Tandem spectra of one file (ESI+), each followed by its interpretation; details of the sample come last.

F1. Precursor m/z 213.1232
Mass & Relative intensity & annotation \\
70.0654 & 999 & C4H8N+ (C6H9NO3 lost) \\
71.0687 & 21 &  \\
72.0809 & 21 &  \\
84.0808 & 21 &  \\
86.0965 & 22 &  \\
116.0706 & 264 & C5H10NO2+ (C5H7NO lost) \\
154.0654 & 31 &  \\
168.0806 & 58 &  \\
213.1234 & 277 & precursor \\
Identity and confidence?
Tentatively Pro-Pro, O=C(O)C1CCCN1C(=O)C1CCCN1 or a related isomer (C10H16N2O3, [M+H]+). Class: Carboxylic acids and derivatives. Estimated probability 0.52. Eluted at 2.2 min.
Candidates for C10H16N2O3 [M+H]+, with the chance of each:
Pro-Pro, O=C(O)C1CCCN1C(=O)C1CCCN1, p=0.52
none of these, p=0.48

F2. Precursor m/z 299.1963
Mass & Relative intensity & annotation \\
70.0654 & 72 & C4H8N+ \\
72.0812 & 19 &  \\
84.0444 & 21 &  \\
84.0810 & 156 & C5H10N+ \\
86.0963 & 34 & C5H12N+ \\
95.0856 & 17 &  \\
110.0713 & 34 &  \\
120.0808 & 24 & C8H10N+ (C7H17NO4 lost) \\
123.0553 & 22 & C6H7N2O+ (C9H20O3 lost) \\
138.0911 & 217 & C8H12NO+ (C7H15NO3 lost) \\
153.1027 & 16 &  \\
156.1385 & 24 & C9H18NO+ (C6H9NO3 lost) \\
173.1927 & 15 &  \\
183.1129 & 74 & C9H15N2O2+ (C6H12O2 lost) \\
194.1542 & 539 & C12H20NO+ (C3H7NO3 lost) \\
196.1698 & 18 &  \\
238.1415 & 75 &  \\
240.1833 & 63 &  \\
299.1961 & 999 & precursor \\
Which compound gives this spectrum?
Ion formula probably C15H27N2O4+. Estimated probability 0.89. Eluted at 2.3 min.

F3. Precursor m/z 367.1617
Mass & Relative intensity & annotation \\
70.0653 & 49 & C4H8N+ \\
72.0809 & 60 & C4H10N+ \\
84.0809 & 329 & C5H10N+ \\
86.0965 & 59 & C5H12N+ \\
110.0714 & 57 & C5H8N3+ \\
130.0863 & 148 & C6H12NO2+ \\
147.0916 & 228 & C9H11N2+ \\
156.0770 & 35 &  \\
220.1335 & 115 & C13H18NO2+ (C3H5N3O4 lost) \\
238.1438 & 234 & C13H20NO3+ (C3H3N3O3 lost) \\
281.1491 & 999 & C14H21N2O4+ (C2H2N2O2 lost) \\
282.1534 & 69 &  \\
324.1553 & 44 & C15H22N3O5+ (HNCO lost) \\
350.1344 & 264 & C16H20N3O6+ (NH3 lost) \\
Annotation?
Ion formula probably C16H23N4O6+. This scan alone may not settle the call. Estimated probability 0.78. Eluted at 2.3 min.

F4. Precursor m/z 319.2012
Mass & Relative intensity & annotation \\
60.0447 & 20 & C2H6NO+ \\
70.0654 & 86 & C4H8N+ \\
84.0809 & 189 & C5H10N+ \\
85.0397 & 18 & C3H5N2O+ \\
86.0962 & 73 & C5H12N+ \\
110.0710 & 43 &  \\
126.0911 & 47 & C7H12NO+ (C11H15NO2 lost) \\
127.0865 & 42 & C6H11N2O+ (C12H16O2 lost) \\
128.1066 & 19 & C7H14NO+ (C11H13NO2 lost) \\
129.1021 & 15 & C6H13N2O+ (C12H14O2 lost) \\
130.0861 & 66 & C6H12NO2+ (C12H15NO lost) \\
132.0291 & 62 &  \\
148.1120 & 208 & C10H14N+ (C8H13NO3 lost) \\
232.1708 & 14 & C15H22NO+ (C3H5NO2 lost) \\
254.1384 & 50 &  \\
260.1019 & 13 &  \\
273.1981 & 13 &  \\
275.2128 & 36 & C17H27N2O+ (CO2 lost) \\
277.1301 & 20 &  \\
277.1906 & 49 & C16H25N2O2+ (C2H2O lost) \\
302.1251 & 22 &  \\
319.2014 & 999 & precursor \\
What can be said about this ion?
Ion formula probably C18H27N2O3+. This scan alone may not settle the call. Estimated probability 0.73. Eluted at 2.3 min.

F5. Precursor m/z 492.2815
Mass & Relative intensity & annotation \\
70.0654 & 81 & C4H8N+ \\
84.0808 & 30 & C5H10N+ \\
92.9438 & 17 &  \\
99.0800 & 18 & C6H11O+ \\
159.1006 & 20 &  \\
238.2682 & 16 &  \\
386.2430 & 33 & C22H32N3O3+ (C2H6N2O3 lost) \\
401.2551 & 167 & C22H33N4O3+ (C2H5NO3 lost) \\
403.2689 & 21 & C22H35N4O3+ (C2H3NO3 lost) \\
403.9170 & 18 &  \\
446.2769 & 235 & C23H36N5O4+ (CH2O2 lost) \\
447.2641 & 91 &  \\
448.2899 & 23 & C23H38N5O4+ (CO2 lost) \\
492.2823 & 999 & precursor \\
Identity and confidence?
Ion C24H38N5O6+, likely [M+H]+ of C24H37N5O6; structure open. Estimated probability 0.74. Eluted at 2.3 min.
Candidates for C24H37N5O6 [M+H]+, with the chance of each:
O=COCN1CCCN2CCN(CC(=O)O)CCCN(CC1)CC(Cc1ccc([N+](=O)[O-])cc1)C2, p=0.35
none of these, p=0.65

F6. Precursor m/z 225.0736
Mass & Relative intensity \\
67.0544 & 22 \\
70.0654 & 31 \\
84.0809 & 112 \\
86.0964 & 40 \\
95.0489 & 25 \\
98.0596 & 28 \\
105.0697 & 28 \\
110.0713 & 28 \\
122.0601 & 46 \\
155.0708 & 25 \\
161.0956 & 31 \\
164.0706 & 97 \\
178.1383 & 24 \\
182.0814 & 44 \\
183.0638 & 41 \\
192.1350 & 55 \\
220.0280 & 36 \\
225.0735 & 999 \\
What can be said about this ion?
Losses from the precursor: C2H2O to 183.0638. Low-mass fragments fit 155.0708 C8H11O3+, 122.0601 C7H8NO+, 110.0713 C5H8N3+, 105.0697 C8H9+, 70.0654 C4H8N+, 67.0544 C5H7+. Commonly read as 110.0713 (histidine immonium), 70.0654 (proline immonium), though other structures fit. Eluted at 2.3 min.

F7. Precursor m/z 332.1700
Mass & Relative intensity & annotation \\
60.0447 & 35 &  \\
65.0041 & 33 &  \\
70.0654 & 269 & C4H8N+ \\
72.0811 & 59 & C4H10N+ \\
84.0809 & 287 & C5H10N+ \\
86.0605 & 40 & C4H8NO+ \\
86.0965 & 274 & C5H12N+ \\
100.0392 & 429 & C4H6NO2+ \\
110.0717 & 53 &  \\
116.0700 & 46 & C5H10NO2+ \\
118.0499 & 53 & C4H8NO3+ \\
120.0808 & 67 & C8H10N+ \\
122.0600 & 44 & C7H8NO+ \\
129.1022 & 48 &  \\
140.0710 & 49 & C7H10NO2+ (C8H16O5 lost) \\
146.0448 & 999 & C5H8NO4+ (C10H18O3 lost) \\
190.0493 & 65 &  \\
250.1442 & 40 &  \\
266.1730 & 45 &  \\
286.1648 & 192 & C14H24NO5+ (CH2O2 lost) \\
313.2203 & 50 &  \\
332.1693 & 39 & precursor \\
Which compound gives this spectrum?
Ion C15H26NO7+, likely [M+H]+ of C15H25NO7; structure open. Class: Carboxylic acids and derivatives. Estimated probability 0.87. Eluted at 2.3 min.

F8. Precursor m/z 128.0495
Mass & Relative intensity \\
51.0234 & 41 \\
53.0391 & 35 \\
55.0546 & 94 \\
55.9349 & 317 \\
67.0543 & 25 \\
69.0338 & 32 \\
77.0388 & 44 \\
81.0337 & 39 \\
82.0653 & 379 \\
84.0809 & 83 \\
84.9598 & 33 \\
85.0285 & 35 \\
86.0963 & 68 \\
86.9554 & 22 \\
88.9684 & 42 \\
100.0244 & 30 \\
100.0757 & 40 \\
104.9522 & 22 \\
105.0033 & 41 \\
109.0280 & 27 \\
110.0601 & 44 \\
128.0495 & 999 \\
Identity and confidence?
The ion is C9H6N+. Another ion of the same compound would help confirm this. Eluted at 2.3 min.

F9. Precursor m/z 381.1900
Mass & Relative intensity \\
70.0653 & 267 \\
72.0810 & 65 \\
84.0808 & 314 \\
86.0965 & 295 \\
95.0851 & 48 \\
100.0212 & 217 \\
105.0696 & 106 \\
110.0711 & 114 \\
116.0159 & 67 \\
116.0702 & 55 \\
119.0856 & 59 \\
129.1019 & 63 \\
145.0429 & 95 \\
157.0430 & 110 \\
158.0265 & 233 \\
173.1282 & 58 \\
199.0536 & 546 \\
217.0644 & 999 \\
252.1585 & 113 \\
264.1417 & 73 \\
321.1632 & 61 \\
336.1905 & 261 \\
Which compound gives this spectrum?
Low-mass fragments fit 119.0856 C9H11+, 116.0702 C5H10NO2+, 110.0711 C5H8N3+, 105.0696 C8H9+, 86.0965 C5H12N+, 84.0808 C5H10N+, 72.0810 C4H10N+, 70.0653 C4H8N+. Commonly read as 86.0965 (leucine or isoleucine immonium), 84.0808 (lysine or pipecolate immonium), 70.0653 (proline immonium), though other structures fit. Eluted at 2.3 min.

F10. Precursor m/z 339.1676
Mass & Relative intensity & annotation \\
70.0654 & 275 & C4H8N+ \\
72.0811 & 98 & C4H10N+ \\
84.0445 & 70 & C4H6NO+ \\
84.0809 & 622 & C5H10N+ \\
85.0398 & 416 & C3H5N2O+ \\
86.0967 & 228 & C5H12N+ \\
110.0713 & 245 &  \\
120.0808 & 217 & C8H10N+ \\
128.0701 & 60 & C6H10NO2+ \\
130.0866 & 120 & C6H12NO2+ \\
162.0551 & 58 & C9H8NO2+ (C9H16NNaO lost) \\
177.1029 & 60 & C10H13N2O+ (C8H11NaO2 lost) \\
188.0824 & 126 & C12H12O2+• \\
218.1187 & 58 &  \\
226.0694 & 240 &  \\
255.1641 & 72 &  \\
291.0182 & 62 &  \\
292.2059 & 76 &  \\
320.1439 & 62 &  \\
321.0704 & 84 &  \\
322.1391 & 999 &  \\
322.1729 & 72 &  \\
What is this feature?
Ion formula probably C18H24N2NaO3+. Another ion of the same compound would help confirm this. Estimated probability 0.87. Eluted at 2.3 min.

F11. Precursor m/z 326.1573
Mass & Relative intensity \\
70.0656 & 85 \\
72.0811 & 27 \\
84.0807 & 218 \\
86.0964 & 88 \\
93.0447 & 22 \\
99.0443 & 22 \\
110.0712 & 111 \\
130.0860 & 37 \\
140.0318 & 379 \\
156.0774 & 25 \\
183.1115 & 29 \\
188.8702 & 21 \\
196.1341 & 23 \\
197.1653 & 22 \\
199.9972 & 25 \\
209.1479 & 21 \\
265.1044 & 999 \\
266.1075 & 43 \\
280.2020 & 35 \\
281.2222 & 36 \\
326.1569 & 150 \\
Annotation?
Low-mass fragments fit 110.0712 C5H8N3+, 86.0964 C5H12N+, 84.0807 C5H10N+, 70.0656 C4H8N+. Commonly read as 84.0807 (lysine or pipecolate immonium), though other structures fit. Formula candidates: C14H25NNaO6+, score 0.08. Eluted at 2.3 min.

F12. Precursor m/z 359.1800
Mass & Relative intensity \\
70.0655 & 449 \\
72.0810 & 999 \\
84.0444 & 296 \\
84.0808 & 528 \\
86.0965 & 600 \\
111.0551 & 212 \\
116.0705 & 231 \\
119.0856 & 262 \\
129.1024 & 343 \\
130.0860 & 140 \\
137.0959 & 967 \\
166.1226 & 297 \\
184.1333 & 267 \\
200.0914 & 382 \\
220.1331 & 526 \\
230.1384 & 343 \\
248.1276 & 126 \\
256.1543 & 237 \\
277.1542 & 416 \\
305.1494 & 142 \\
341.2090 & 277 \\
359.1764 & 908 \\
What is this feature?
Losses from the precursor: 3 H2O to 305.1494, C5H7NO3 to 230.1384. Formula candidates: C16H27N2O7+, score 0.67. If right, neutral C16H26N2O7, [M+H]+. Under C16H27N2O7+: peaks explained: 305.1494 C16H21N2O4+, 277.1542 C15H21N2O3+, 256.1543 C13H22NO4+, 248.1276 C14H18NO3+, 230.1384 C11H20NO4+, 220.1331 C13H18NO2+, 200.0914 C9H14NO4+, 184.1333 C10H18NO2+, 166.1226 C10H16NO+, 137.0959 C9H13O+, 130.0860 C6H12NO2+, 129.1024 C6H13N2O+, 119.0856 C9H11+, 116.0705 C5H10NO2+, 111.0551 C5H7N2O+, 86.0965 C5H12N+, 84.0808 C5H10N+, 84.0444 C4H6NO+, 72.0810 C4H10N+, 70.0655 C4H8N+. Eluted at 2.3 min.

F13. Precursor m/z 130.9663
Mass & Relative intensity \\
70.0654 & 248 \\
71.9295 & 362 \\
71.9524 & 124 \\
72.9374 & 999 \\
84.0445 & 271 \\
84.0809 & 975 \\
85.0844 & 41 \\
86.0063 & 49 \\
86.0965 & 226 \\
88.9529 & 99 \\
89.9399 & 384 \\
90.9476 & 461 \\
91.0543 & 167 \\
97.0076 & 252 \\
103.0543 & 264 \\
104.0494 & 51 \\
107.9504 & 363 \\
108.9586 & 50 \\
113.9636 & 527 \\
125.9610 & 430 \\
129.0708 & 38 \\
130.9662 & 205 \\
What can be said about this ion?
Reads as inorganic or metal-containing ion. Estimated probability 0.80. Eluted at 2.3 min.

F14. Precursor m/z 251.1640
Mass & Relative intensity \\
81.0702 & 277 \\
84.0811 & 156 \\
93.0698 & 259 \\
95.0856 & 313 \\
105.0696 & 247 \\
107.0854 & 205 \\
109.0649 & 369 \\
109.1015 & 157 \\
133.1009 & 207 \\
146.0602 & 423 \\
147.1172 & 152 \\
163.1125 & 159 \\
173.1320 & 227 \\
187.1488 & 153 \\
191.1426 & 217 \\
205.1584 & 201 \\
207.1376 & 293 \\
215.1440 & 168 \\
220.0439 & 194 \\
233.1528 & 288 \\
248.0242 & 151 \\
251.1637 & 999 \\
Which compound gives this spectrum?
Losses from the precursor: H2O to 233.1528, 2 H2O to 215.1440, CH2O2 to 205.1584, C2H4O2 to 191.1426. Low-mass fragments fit 173.1320 C13H17+, 163.1125 C11H15O+, 147.1172 C11H15+, 133.1009 C10H13+, 109.1015 C8H13+, 109.0649 C7H9O+, 107.0854 C8H11+, 105.0696 C8H9+, 95.0856 C7H11+, 93.0698 C7H9+, 84.0811 C5H10N+, 81.0702 C6H9+. Commonly read as 84.0811 (lysine or pipecolate immonium), though other structures fit. Eluted at 2.4 min.

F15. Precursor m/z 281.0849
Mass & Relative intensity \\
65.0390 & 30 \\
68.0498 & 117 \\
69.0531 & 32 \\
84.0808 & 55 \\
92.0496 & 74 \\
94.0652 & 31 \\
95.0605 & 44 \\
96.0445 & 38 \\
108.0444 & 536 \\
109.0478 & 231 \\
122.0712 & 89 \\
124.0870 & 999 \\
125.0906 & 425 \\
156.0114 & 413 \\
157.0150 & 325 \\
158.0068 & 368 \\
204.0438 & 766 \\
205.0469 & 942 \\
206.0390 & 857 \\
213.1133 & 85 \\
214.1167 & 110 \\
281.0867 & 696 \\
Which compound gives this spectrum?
Low-mass fragments fit 122.0712 C6H8N3+, 68.0498 C4H6N+. Eluted at 2.4 min.

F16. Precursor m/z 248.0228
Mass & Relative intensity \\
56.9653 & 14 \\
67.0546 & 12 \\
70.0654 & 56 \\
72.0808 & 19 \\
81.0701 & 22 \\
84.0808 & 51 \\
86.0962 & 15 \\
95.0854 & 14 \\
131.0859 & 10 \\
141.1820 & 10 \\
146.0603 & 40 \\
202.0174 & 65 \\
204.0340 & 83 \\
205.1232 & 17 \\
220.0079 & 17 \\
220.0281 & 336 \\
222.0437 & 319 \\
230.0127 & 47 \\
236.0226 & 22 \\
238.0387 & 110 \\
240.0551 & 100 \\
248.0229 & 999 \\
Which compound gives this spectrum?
Reads as calcium adduct ion (CaC10H10NO4+). Estimated probability 0.82. Eluted at 2.4 min.

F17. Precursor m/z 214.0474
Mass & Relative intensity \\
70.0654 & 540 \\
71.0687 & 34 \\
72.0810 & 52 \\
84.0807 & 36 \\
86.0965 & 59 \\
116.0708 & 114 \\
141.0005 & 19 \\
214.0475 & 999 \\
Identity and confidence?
The ion is C10H9NNaO3+. Another ion of the same compound would help confirm this. Eluted at 2.4 min.

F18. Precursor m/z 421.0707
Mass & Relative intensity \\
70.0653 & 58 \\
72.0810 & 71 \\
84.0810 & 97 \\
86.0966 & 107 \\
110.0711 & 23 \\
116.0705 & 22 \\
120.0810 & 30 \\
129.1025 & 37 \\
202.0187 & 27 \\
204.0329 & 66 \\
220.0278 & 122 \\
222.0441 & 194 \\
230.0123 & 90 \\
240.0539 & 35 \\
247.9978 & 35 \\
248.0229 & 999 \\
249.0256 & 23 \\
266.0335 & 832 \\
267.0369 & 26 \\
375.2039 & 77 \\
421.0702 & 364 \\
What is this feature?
Low-mass fragments fit 86.0966 C5H12N+, 84.0810 C5H10N+, 72.0810 C4H10N+, 70.0653 C4H8N+. Formula candidates: C18H17N2O8S+, score 0.27. Eluted at 2.4 min.

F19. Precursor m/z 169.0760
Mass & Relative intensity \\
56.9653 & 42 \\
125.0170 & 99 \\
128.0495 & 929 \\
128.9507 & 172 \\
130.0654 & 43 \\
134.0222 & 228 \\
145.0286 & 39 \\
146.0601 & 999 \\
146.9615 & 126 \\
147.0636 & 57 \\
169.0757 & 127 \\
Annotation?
Reads as calcium adduct ion (CaC5H13N4+). Estimated probability 0.74. Eluted at 2.4 min.

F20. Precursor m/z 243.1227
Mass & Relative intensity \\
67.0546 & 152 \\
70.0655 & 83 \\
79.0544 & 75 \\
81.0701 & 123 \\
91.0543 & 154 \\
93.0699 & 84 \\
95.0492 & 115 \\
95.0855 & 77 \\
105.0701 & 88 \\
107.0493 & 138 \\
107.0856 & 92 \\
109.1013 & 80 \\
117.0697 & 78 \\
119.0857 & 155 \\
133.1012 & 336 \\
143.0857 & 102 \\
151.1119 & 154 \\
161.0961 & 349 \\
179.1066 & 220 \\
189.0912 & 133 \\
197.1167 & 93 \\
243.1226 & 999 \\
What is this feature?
Losses from the precursor: CH2O2 to 197.1167, 3 H2O to 189.0912, CH2O2 + H2O to 179.1066, C6H10O5 to 81.0701. Low-mass fragments fit 151.1119 C10H15O+, 133.1012 C10H13+, 119.0857 C9H11+, 109.1013 C8H13+, 107.0856 C8H11+, 107.0493 C7H7O+, 105.0701 C8H9+, 95.0855 C7H11+, 95.0492 C6H7O+, 93.0699 C7H9+, 91.0543 C7H7+, 81.0701 C6H9+, 79.0544 C6H7+, 70.0655 C4H8N+, 67.0546 C5H7+. Commonly read as 91.0543 (benzyl or tropylium), 70.0655 (proline immonium), though other structures fit. Eluted at 2.4 min.

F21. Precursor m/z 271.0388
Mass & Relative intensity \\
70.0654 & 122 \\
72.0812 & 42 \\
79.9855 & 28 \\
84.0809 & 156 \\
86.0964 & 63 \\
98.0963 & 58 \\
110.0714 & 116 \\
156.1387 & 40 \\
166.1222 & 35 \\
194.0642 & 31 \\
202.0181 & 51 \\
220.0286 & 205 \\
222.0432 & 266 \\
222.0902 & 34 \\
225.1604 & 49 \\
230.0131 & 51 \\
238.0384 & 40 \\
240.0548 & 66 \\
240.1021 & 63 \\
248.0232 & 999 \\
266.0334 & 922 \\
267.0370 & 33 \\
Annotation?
Reads as metal adduct ion. Estimated probability 0.66. Eluted at 2.4 min.

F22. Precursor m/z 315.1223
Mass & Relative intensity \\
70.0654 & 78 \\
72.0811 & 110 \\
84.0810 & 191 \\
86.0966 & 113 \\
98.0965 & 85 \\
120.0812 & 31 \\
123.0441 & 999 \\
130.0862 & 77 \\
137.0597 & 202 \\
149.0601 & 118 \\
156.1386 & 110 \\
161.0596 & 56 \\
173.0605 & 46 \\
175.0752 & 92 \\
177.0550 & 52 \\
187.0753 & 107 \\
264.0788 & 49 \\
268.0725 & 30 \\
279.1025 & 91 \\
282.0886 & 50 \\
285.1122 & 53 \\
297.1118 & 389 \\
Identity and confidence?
Losses from the precursor: H2O to 297.1118. Low-mass fragments fit 156.1386 C9H18NO+, 130.0862 C6H12NO2+, 123.0441 C7H7O2+, 98.0965 C6H12N+, 86.0966 C5H12N+, 84.0810 C5H10N+, 72.0811 C4H10N+, 70.0654 C4H8N+. Commonly read as 84.0810 (lysine or pipecolate immonium), though other structures fit. Eluted at 2.4 min.

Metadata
Organism: Mus musculus
Acquired on: Q Exactive
Study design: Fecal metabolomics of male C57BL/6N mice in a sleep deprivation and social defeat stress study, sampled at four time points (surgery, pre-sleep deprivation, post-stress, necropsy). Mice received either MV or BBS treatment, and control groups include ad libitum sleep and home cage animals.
Run details: latitude and longitude as deposited: 42.06 N, 87.67 W; material: stool; time: post stress; extract: methanol-water (1:1); treatment: MV; strain: C57BL/6N; method: C18 reverse phase, positive mode, Q Exactive; sleep: ad libitum
Study: ONR Primary - Stool
